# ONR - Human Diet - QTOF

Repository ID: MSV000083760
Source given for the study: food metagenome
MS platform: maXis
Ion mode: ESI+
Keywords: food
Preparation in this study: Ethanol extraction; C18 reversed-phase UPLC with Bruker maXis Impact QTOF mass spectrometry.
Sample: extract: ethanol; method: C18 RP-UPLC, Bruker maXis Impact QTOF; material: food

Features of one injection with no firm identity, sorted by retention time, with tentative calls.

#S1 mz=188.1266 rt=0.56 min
67.0454 | 4
82.0690 | 13
85.0941 | 5
86.0639 | 27
100.0779 | 38
113.9650 | 5
114.1263 | 4
142.1220 | 100 = C8H16NO+ (loss of CH2O2)
143.1244 | 7
Which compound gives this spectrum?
C9H18NO3+; most likely C9H17NO3 as [M+H]+. No structure assigned. Likely class: Carboxylic acids and derivatives. This scan alone may not settle the call.
Structure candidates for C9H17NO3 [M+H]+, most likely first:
1-butyl-4-hydroxypyrrolidine-2-carboxylic acid, CCCCN1CC(O)CC1C(=O)O: 0.07
4-methyl-2-(2-oxopropylamino)pentanoic acid, CC(=O)CNC(CC(C)C)C(=O)O: 0.07
4-hydroxy-1-(2-methylpropyl)pyrrolidine-2-carboxylic acid, CC(C)CN1CC(O)CC1C(=O)O: 0.05
not listed: 0.81

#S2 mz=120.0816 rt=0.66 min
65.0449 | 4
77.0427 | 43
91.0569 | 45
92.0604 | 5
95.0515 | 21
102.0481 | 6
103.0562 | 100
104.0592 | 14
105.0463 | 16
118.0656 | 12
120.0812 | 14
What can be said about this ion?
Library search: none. No formula scored well. Losses from the precursor: NH3 to 103.0562. Small ions: 118.0656 C8H8N+.

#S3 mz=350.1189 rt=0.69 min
86.0979 | 5 = C5H12N+
113.0225 | 9
120.0817 | 12 = C8H10N+
131.0490 | 5 = C9H7O+
136.0623 | 6
140.0688 | 11
143.0308 | 26 = C4H8NaO4+
154.0452 | 5
158.0786 | 5 = C5H13NNaO3+
164.1080 | 5 = C10H14NO+
164.9835 | 5
166.0876 | 10 = C9H12NO2+
170.9942 | 5
188.0674 | 28 = C9H11NNaO2+
201.0577 | 23
202.0662 | 15 = C6H13NNaO5+
212.1255 | 6
230.0784 | 37 = C11H13NNaO3+
230.1357 | 7
231.0779 | 7
252.0954 | 9
267.1320 | 18
268.1312 | 5
270.1065 | 24
297.1443 | 10
306.1297 | 6 = C14H21NNaO5+ (loss of CO2)
315.1500 | 6
332.1050 | 7
333.1079 | 5
350.1183 | 100 = C15H21NNaO7+ precursor
Best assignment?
C15H21NNaO7+; most likely C15H21NO7 as [M+Na]+. No structure assigned. This scan alone may not settle the call.

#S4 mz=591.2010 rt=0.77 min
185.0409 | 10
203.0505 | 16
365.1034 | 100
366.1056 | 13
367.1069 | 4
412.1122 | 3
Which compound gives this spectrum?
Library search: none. Formula candidates: C24H35N2O15+ (100% of fragment height).

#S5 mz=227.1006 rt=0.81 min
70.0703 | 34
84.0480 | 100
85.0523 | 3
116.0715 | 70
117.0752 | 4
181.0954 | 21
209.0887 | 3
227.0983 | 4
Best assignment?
Composition C10H15N2O4+; not identified further. Much of the strong signal is not assigned to this ion.

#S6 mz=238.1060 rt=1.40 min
103.0568 | 10
105.0715 | 33 = C8H9+
115.0569 | 5
117.0586 | 12
120.0810 | 55 = C8H10N+
121.0828 | 7
122.0874 | 3
130.0650 | 14 = C9H8N+
131.0028 | 5
131.0491 | 5 = C9H7O+
131.0746 | 4
132.0803 | 100 = C9H10N+
133.0850 | 8
135.0792 | 6 = C9H11O+
146.0588 | 4 = C9H8NO+ (loss of C3H8O3)
166.0835 | 3
192.0998 | 20 = C11H14NO2+ (loss of CH2O2)
193.1017 | 4
What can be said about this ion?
[M+H]+ of C12H15NO4; a weak lead is 2-[(2-methoxyacetyl)amino]-3-phenylpropanoic acid, COCC(=O)NC(Cc1ccccc1)C(=O)O or something close to it. Likely class: Carboxylic acids and derivatives.
Structure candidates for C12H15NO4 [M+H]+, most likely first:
2-[(2-methoxyacetyl)amino]-3-phenylpropanoic acid, COCC(=O)NC(Cc1ccccc1)C(=O)O: 0.34
N-lactoyl-phenylalanine, CC(O)C(=O)NC(Cc1ccccc1)C(=O)O: 0.05
not listed: 0.61

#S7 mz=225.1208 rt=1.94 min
70.0708 | 4
84.0835 | 9
84.9625 | 5
106.0625 | 5
117.0665 | 4
120.0803 | 5 = C8H10N+
131.0040 | 5
134.0960 | 100 = C9H12N+ (loss of C2H5NO3)
135.0974 | 13
136.9314 | 4
161.1067 | 23 = C10H13N2+ (loss of CH2O2 + H2O)
172.9479 | 4
Best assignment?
Ion formula probably C11H17N2O3+.

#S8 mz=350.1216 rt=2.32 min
120.0449 | 10 = C7H6NO+
138.0497 | 4
166.0583 | 4
205.0448 | 12
206.0803 | 41 = C11H12NO3+
224.0907 | 100 = C11H14NO4+
225.0949 | 6
Identity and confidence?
C17H20NO7+; most likely C17H19NO7 as [M+H]+. No structure assigned.

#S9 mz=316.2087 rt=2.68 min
85.0674 | 9
99.0458 | 6 = C5H7O2+
102.0943 | 8
115.0406 | 16 = C5H7O3+
140.0703 | 5 = C7H10NO2+
144.0644 | 11 = C6H10NO3+
159.0640 | 58 = C7H11O4+
176.0908 | 20 = C7H14NO4+
203.0551 | 5
210.0598 | 10
216.1214 | 100 = C10H18NO4+
217.1273 | 14
230.9378 | 5
246.0644 | 7
316.2066 | 19
Best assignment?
[M+H]+ of C16H29NO5; best candidate, uncertain: COC(=O)CCC(=O)OCCN1C(C)(C)CC(O)CC1(C)C.
Structure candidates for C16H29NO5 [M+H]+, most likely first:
COC(=O)CCC(=O)OCCN1C(C)(C)CC(O)CC1(C)C: 0.63
C=C(CC(=O)OC)OOCCN1C(C)(C)CC(O)CC1(C)C: 0.06
COC(=O)CCC(=O)OCCN1C(C)(C)CCC(O)C1(C)C: 0.03
not listed: 0.28

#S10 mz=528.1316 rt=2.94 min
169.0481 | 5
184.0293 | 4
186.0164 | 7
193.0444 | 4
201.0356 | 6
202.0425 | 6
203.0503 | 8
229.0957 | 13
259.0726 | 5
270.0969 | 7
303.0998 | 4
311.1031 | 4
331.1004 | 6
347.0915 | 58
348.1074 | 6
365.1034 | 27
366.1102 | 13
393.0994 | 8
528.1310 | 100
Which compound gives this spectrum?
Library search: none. Formula candidates: C22H26NO14+ (96% of fragment height). Under C22H26NO14+: fragment formulas: 393.0994 C15H21O12+, 365.1034 C21H17O6+, 348.1074 C17H18NO7+, 347.0915 C21H15O5+, 331.1004 C14H19O9+, 303.0998 C20H15O3+, 270.0969 C12H16NO6+, 259.0726 C18H11O2+, 169.0481 C8H9O4+.

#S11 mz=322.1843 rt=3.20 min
86.0991 | 11
98.0994 | 10
103.0576 | 6
121.0672 | 6
127.0390 | 13 = C6H7O3+
133.0275 | 9 = C8H5O2+
145.0298 | 24 = C9H5O2+
160.1345 | 15 = C8H18NO2+
161.0245 | 7 = C9H5O3+
177.0528 | 36 = C10H9O3+
188.0534 | 7
193.0467 | 15
194.0791 | 100
195.0793 | 5
212.1247 | 25
230.1367 | 40 = C11H20NO4+ (loss of C3H8O3)
235.1121 | 6
238.1421 | 12 = C13H20NO3+ (loss of CH8O4)
286.1613 | 21
287.1737 | 6
304.1747 | 24 = C14H26NO6+ (loss of H2O)
What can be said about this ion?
C14H28NO7+; most likely C14H27NO7 as [M+H]+. No structure assigned. This scan alone may not settle the call.

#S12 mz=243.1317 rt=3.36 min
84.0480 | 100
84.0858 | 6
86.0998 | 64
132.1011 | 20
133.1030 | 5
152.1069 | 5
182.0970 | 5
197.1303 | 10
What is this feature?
Composition C11H19N2O4+; not identified further. This scan alone may not settle the call. Much of the strong signal is not assigned to this ion.

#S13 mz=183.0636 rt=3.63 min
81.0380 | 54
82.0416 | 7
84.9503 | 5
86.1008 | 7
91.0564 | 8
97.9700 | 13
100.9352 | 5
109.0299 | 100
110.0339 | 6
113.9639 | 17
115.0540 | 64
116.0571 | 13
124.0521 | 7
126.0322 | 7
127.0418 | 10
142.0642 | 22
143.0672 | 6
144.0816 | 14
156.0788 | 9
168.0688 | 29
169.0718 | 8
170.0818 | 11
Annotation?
C9H11O4+; most likely C9H10O4 as [M+H]+. No structure assigned.

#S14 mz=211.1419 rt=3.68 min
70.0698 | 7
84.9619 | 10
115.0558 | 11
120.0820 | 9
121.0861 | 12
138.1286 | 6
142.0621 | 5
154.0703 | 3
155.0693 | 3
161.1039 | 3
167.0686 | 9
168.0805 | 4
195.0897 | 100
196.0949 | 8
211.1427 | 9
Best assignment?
Composition C11H19N2O2+; not identified further. This scan alone may not settle the call. Much of the strong signal is not assigned to this ion.

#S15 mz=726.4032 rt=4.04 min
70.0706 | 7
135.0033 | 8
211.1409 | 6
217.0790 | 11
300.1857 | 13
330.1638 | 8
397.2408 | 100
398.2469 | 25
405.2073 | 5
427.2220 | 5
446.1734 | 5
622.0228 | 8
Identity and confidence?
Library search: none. No formula scored well.

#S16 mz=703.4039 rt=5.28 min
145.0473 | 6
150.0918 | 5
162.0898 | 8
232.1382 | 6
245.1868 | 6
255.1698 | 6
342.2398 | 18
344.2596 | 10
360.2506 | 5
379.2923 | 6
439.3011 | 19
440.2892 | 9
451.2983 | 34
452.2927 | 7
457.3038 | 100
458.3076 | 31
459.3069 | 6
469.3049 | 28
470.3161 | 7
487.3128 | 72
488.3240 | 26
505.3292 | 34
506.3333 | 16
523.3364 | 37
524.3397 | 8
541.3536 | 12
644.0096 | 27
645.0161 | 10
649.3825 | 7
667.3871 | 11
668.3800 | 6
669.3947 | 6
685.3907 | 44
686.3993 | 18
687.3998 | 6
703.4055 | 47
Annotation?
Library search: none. Formula candidates: C40H55N4O7+ (92% of fragment height). Losses from the precursor: 2 H2O to 667.3871, C6H10O5 to 541.3536.
